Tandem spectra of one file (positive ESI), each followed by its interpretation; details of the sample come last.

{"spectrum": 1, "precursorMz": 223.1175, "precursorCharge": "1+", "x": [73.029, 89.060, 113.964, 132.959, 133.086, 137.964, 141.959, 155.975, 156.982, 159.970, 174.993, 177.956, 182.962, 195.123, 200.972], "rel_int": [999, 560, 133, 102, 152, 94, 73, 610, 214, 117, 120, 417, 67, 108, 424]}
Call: Tentatively 2-[2-[2-(2-hydroxyethoxy)ethoxy]ethoxy]ethyl formate, O=COCCOCCOCCOCCO or a related isomer (C9H18O6, [M+H]+). Some main peaks are unassigned, so the spectrum may be mixed. Elutes at 8.9 min.

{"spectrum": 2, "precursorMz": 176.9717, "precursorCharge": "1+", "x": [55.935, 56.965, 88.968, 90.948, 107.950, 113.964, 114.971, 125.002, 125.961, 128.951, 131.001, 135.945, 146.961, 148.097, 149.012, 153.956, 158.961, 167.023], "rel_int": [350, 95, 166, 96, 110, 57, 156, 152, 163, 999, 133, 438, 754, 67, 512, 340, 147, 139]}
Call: Likely inorganic or metal-containing ion. (p = 0.80). Elutes at 8.9 min.

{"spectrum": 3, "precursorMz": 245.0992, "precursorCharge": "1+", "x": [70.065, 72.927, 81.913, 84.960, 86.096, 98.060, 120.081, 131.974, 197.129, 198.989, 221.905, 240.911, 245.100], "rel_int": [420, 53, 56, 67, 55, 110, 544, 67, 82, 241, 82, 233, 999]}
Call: Likely inorganic or metal-containing ion. A better scan would help confirm this. (p = 0.78). Elutes at 8.9 min.

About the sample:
Source given for the study: environmental samples
Instrument: Q Exactive
Study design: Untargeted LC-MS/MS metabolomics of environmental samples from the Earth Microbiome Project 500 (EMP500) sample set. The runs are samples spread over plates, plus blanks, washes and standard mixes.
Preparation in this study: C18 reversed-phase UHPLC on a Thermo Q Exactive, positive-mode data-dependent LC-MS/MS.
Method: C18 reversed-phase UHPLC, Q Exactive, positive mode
Dataset: EMP 500 Metabolomics
Keywords: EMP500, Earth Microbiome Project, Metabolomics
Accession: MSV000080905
